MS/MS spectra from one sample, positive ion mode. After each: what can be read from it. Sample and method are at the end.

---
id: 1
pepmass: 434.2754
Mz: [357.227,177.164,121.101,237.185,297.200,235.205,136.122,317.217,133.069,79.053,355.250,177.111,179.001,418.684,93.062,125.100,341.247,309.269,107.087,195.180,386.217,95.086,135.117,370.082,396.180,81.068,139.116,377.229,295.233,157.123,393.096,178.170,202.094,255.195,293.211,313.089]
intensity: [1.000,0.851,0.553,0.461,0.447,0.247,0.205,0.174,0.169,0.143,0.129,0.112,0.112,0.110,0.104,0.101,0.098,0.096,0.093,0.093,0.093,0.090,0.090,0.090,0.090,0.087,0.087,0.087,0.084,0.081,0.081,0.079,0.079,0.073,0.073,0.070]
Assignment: The ion is C21H40NO8+. This scan alone may not settle the call. Estimated probability 0.94. Retention time: 343 s.
Fragment ions: m/z 386.217 C19H32NO7+ (loss of C2H8O) | m/z 357.227 C19H33O6+ (loss of C2H7NO2) | m/z 293.211 C18H29O3+ | m/z 255.195 C15H27O3+ | m/z 237.185 C15H25O2+ | m/z 235.205 C16H27O+ | m/z 177.164 C13H21+ | m/z 177.111 C8H17O4+ | m/z 157.123 C9H17O2+ | m/z 135.117 C10H15+ | m/z 121.101 C9H13+ | m/z 95.086 C7H11+ | m/z 79.053 C6H7+

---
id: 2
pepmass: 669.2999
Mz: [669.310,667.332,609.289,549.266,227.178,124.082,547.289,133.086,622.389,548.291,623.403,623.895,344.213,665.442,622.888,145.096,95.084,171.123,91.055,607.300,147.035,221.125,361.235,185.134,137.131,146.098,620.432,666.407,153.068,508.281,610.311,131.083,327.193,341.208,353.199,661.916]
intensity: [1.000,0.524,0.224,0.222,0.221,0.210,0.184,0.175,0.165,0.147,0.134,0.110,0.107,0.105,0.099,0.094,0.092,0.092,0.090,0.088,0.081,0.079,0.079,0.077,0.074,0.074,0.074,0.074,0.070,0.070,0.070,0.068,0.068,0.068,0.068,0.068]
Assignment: Low-mass fragments fit 145.096 C6H13N2O2+, 133.086 C6H13O3+, 91.055 C7H7+. Often a marker: 133.086 (polyethylene glycol unit), 91.055 (benzyl or tropylium); isomers are possible. Retention time: 343 s.

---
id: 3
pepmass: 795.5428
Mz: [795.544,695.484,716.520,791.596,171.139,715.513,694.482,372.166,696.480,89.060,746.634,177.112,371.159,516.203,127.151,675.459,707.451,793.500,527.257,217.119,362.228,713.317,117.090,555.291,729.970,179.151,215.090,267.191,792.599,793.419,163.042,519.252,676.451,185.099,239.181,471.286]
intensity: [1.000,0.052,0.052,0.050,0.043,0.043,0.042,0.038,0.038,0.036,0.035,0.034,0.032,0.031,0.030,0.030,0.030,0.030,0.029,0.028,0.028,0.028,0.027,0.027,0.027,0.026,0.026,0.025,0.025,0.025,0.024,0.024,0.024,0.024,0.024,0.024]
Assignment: Tentative composition C39H80NaO14+. This ion alone may not settle the call. Retention time: 348 s.

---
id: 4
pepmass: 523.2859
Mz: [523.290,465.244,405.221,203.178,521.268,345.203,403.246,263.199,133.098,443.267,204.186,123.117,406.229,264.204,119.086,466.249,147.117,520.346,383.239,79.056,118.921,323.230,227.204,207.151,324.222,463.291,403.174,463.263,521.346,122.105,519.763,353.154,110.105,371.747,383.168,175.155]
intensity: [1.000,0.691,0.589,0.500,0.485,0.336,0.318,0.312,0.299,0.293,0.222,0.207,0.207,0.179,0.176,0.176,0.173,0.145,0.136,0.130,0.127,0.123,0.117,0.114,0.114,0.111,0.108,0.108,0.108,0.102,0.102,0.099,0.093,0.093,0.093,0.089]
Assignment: Tentative composition C26H44NaO9+. This scan alone may not settle the call. Retention time: 348 s.

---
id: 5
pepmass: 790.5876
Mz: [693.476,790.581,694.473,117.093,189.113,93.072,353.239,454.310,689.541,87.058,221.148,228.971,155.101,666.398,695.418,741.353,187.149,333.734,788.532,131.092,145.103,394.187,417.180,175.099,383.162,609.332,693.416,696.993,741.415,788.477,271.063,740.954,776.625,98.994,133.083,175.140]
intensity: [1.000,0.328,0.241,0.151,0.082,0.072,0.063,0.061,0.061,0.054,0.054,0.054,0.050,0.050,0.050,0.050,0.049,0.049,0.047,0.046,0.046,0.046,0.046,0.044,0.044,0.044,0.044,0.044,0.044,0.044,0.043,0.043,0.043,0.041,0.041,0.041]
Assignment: Tentative composition C39H84NO14+. This ion alone may not settle the call. Some main peaks are unassigned, so the spectrum may be mixed. Retention time: 348 s.

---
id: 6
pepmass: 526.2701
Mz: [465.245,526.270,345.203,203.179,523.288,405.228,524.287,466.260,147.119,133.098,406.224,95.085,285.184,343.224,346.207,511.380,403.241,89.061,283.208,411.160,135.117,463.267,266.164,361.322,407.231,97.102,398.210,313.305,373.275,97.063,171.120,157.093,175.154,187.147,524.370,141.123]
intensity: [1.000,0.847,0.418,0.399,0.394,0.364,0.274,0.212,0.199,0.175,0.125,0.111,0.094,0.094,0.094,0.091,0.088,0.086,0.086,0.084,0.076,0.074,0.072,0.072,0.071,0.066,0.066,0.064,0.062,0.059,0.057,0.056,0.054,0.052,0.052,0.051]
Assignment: Low-mass fragments fit 135.117 C10H15+, 97.102 C7H13+, 95.085 C7H11+. Retention time: 349 s.

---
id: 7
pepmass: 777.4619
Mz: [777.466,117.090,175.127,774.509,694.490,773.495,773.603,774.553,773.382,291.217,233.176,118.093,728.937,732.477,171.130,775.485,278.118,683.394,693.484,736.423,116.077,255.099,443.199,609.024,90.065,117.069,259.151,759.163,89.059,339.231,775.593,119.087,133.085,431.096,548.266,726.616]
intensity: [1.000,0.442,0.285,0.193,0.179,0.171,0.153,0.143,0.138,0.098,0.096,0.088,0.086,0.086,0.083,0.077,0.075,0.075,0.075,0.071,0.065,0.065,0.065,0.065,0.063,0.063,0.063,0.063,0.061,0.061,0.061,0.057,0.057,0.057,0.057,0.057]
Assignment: Low-mass fragments fit 117.069 C9H9+, 89.059 C4H9O2+. Retention time: 350 s.

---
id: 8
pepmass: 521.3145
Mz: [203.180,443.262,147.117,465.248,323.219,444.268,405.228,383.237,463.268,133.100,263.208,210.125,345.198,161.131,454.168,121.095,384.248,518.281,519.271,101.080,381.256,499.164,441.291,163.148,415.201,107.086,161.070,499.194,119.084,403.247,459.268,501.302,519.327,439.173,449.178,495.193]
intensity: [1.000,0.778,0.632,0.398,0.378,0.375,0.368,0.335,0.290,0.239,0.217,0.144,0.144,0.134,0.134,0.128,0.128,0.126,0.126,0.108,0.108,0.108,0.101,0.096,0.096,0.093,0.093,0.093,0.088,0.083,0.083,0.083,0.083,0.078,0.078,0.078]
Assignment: Tentative composition C25H46NO10+. The selected precursor is its M+1 isotope peak. Estimated probability 0.71. Retention time: 350 s.

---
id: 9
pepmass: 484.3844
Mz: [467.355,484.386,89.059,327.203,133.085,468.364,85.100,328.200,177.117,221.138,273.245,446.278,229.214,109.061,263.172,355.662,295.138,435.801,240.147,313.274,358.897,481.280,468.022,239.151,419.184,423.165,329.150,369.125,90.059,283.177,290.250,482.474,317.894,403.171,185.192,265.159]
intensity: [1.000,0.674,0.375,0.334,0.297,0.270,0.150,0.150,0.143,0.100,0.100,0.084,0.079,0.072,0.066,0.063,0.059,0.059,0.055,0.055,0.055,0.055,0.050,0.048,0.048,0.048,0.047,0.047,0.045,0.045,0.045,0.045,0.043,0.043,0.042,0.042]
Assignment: Ion C24H54NO8+, likely [M+NH4]+ of C24H50O8; structure open. This scan alone may not settle the call. Estimated probability 0.70. Retention time: 353 s.
Candidates for C24H50O8 [M+NH4]+, with the chance of each: 0.24 CCCCCCCCCCOCCOCCOCCOCCOCCOCCOCCO | 0.04 CCCCCCCCCCC(O)COCCOCCOCCOCCOCCOCCO | 0.72 other
Fragment ions: m/z 484.386 precursor | m/z 467.355 C24H51O8+ (loss of NH3) | m/z 221.138 C10H21O5+ | m/z 133.085 C6H13O3+ | m/z 89.059 C4H9O2+ | m/z 85.100 C6H13+

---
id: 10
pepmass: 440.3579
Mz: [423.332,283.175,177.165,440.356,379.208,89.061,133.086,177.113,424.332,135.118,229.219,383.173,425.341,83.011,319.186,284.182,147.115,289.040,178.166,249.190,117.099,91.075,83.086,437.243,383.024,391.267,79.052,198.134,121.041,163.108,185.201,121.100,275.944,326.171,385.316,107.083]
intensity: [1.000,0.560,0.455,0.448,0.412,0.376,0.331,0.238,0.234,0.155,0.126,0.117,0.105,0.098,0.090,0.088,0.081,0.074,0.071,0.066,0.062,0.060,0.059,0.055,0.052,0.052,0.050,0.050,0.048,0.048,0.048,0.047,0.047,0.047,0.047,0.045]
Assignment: Ion C22H50NO7+, likely [M+NH4]+ of C22H46O7; structure open. This scan alone may not settle the call. Estimated probability 0.92. Retention time: 354 s.
Candidates for C22H46O7 [M+NH4]+, with the chance of each: 0.37 CCCCCCCCCCOCCOCCOCCOCCOCCOCCO | 0.04 CCCCCCCCC(C)OCCOCCOCCOCCOCCOCCO (in silico) | 0.04 CCCCCC(CCC)COCCOCCOCCOCCOCCOCCO | 0.55 other
Fragment ions: m/z 440.356 precursor | m/z 423.332 C22H47O7+ (loss of NH3) | m/z 283.175 C12H27O7+ | m/z 177.113 C8H17O4+ | m/z 133.086 C6H13O3+ | m/z 121.100 C9H13+ | m/z 91.075 C4H11O2+ | m/z 83.086 C6H11+

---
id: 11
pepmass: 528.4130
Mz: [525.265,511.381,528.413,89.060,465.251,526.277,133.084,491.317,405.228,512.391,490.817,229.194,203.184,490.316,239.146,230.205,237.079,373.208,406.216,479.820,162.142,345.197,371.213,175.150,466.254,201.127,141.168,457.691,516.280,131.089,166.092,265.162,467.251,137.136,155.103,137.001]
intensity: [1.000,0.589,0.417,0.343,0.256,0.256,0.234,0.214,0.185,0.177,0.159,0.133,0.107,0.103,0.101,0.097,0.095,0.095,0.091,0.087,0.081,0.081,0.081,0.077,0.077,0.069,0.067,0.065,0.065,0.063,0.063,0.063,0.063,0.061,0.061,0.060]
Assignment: The ion is C26H58NO9+. This scan alone may not settle the call. Some main peaks are unassigned, so the spectrum may be mixed. Retention time: 354 s.

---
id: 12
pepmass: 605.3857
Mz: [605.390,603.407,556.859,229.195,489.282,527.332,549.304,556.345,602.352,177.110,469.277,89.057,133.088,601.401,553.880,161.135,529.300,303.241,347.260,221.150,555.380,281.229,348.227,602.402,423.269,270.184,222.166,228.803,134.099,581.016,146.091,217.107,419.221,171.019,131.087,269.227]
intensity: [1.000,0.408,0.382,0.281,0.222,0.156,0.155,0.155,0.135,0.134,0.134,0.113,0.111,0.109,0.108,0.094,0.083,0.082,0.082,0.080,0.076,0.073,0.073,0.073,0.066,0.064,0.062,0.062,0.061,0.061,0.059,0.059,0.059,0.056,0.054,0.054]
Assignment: The ion is C29H58NaO11+. This ion alone may not settle the call. Some main peaks are unassigned, so the spectrum may be mixed. Retention time: 355 s.

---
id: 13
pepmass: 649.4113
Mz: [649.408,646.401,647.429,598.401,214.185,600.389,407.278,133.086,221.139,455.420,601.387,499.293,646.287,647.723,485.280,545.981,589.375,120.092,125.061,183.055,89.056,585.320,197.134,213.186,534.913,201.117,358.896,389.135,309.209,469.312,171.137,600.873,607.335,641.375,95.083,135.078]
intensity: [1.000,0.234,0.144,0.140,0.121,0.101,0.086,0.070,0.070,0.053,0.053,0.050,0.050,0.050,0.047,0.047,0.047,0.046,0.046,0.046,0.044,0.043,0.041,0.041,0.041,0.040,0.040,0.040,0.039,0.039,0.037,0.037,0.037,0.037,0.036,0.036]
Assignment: The ion is C31H62NaO12+. This ion alone may not settle the call. Retention time: 355 s.

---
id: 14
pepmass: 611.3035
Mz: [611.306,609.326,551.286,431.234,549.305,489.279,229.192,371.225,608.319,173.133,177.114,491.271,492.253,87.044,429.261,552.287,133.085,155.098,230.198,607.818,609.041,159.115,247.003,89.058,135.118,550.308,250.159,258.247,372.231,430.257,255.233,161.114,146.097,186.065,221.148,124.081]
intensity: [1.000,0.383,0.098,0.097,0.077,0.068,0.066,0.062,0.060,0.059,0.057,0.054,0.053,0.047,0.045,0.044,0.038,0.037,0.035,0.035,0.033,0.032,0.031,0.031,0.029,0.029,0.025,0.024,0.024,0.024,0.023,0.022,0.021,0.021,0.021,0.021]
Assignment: Tentative composition C29H48NaO12+. This scan alone may not settle the call. Estimated probability 0.86. Retention time: 356 s.
Fragment ions: m/z 611.306 precursor | m/z 551.286 C29H43O10+ (loss of H5NaO2) | m/z 549.305 C28H46NaO9+ (loss of CH2O3) | m/z 489.279 C26H42NaO7+ | m/z 371.225 C16H35O9+ | m/z 255.233 C16H31O2+ | m/z 173.133 C13H17+ | m/z 133.085 C6H13O3+ | m/z 87.044 C4H7O2+

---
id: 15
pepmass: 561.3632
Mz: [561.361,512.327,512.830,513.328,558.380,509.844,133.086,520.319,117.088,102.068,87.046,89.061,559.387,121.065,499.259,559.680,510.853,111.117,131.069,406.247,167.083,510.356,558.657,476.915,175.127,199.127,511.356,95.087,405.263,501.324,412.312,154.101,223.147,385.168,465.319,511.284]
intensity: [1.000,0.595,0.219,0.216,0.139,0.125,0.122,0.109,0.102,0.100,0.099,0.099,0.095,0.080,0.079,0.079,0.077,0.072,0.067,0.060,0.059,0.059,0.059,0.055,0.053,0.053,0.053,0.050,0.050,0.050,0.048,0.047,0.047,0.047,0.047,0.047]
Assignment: Tentative composition C27H54NaO10+. This ion alone may not settle the call. Retention time: 356 s.

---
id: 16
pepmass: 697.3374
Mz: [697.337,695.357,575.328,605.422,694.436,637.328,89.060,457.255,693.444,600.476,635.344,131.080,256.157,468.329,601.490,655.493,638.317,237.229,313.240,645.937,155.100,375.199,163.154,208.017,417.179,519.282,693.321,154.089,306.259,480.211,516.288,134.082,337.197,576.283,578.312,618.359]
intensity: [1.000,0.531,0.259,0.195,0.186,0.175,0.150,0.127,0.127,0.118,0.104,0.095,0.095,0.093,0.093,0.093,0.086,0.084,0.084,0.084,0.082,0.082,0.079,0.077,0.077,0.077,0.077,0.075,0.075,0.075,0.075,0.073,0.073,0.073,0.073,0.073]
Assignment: Tentative composition C33H54NaO14+. This scan alone may not settle the call. Retention time: 357 s.

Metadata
Species: Homo sapiens
Instrument: maXis impact HD
Extract: 90% ethanol-water
Material: stool (fecal swab)
Method: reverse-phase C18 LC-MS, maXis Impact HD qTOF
Dataset: American Gut Phase 1 - Metabolomics
Tags: human, stool, fecal, metabolome
